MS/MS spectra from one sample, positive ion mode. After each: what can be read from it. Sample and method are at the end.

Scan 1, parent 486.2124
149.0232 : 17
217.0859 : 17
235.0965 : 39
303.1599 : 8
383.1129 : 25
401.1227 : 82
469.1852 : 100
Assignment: Likely formula C26H28O8 ([M+NH4]+, ion C26H32NO8+). Elutes at 13.8 min.
Ranked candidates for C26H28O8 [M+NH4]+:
- 0.17 CC1(C)COC(=O)c2cccc(c2)C(=O)OCC(C)(C)COC(=O)c2cccc(c2)C(=O)OC1
- 0.16 CC1(C)COC(=O)c2ccc(cc2)C(=O)OCC(C)(C)COC(=O)c2ccc(cc2)C(=O)OC1
- 0.15 O=C1OCCCCCOC(=O)c2ccc(cc2)C(=O)OCCCCCOC(=O)c2ccc1cc2
- 0.04 CC1(C)COC(=O)c2ccccc2C(=O)OCC(C)(C)COC(=O)c2ccccc2C(=O)OC1
- 0.48 none of these
Peak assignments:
- m/z 149.0232 C8H5O3+
- m/z 217.0859 C13H13O3+
- m/z 235.0965 C13H15O4+
- m/z 303.1599 C18H23O4+
- m/z 383.1129 C21H19O7+
- m/z 401.1227 C21H21O8+ (loss of C5H11N)
- m/z 469.1852 C26H29O8+ (loss of NH3)

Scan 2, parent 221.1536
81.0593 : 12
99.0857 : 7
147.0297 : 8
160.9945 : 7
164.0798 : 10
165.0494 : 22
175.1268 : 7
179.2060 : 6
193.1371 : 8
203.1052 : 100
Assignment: Composition C14H21O2+; not identified further. This scan alone may not settle the call. Some main peaks are unassigned, so the spectrum may be mixed. Elutes at 13.9 min.

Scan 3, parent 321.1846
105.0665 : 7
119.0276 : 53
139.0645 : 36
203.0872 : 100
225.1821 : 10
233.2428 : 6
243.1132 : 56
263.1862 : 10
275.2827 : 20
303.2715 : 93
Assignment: Composition C22H25O2+; not identified further. This scan alone may not settle the call. Some main peaks are unassigned, so the spectrum may be mixed. Elutes at 13.9 min.

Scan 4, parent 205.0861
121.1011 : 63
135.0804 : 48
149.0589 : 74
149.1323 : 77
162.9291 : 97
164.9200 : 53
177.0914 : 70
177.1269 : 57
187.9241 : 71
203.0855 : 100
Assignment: Reads as inorganic or metal-containing ion. This scan alone may not settle the call. Elutes at 13.9 min.

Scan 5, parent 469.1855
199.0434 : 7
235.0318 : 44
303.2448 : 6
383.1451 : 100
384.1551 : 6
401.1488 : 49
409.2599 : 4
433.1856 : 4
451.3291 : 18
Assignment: Ion formula probably C26H29O8+. This scan alone may not settle the call. Elutes at 14.0 min.

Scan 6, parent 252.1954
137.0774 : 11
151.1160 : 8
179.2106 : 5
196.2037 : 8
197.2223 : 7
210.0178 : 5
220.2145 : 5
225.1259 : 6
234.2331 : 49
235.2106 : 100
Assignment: Ion formula probably C15H26NO2+. Some main peaks are unassigned, so the spectrum may be mixed. Elutes at 14.1 min.

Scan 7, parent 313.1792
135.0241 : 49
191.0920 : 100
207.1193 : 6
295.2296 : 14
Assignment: Composition C20H25O3+; not identified further. This scan alone may not settle the call. Some main peaks are unassigned, so the spectrum may be mixed. Elutes at 14.1 min.

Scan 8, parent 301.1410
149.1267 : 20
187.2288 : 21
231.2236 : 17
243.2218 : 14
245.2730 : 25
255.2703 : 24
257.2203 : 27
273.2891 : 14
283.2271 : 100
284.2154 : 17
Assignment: Ion formula probably C16H22NaO4+. Some main peaks are unassigned, so the spectrum may be mixed. Elutes at 14.2 min.

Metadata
Source: Homo sapiens
Acquired on: LTQ Orbitrap Velos
Method: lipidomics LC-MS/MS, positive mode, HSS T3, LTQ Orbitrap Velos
Treatment: mock infection (no virus)
Time: 0 h
Material: primary lung fibroblasts
Title: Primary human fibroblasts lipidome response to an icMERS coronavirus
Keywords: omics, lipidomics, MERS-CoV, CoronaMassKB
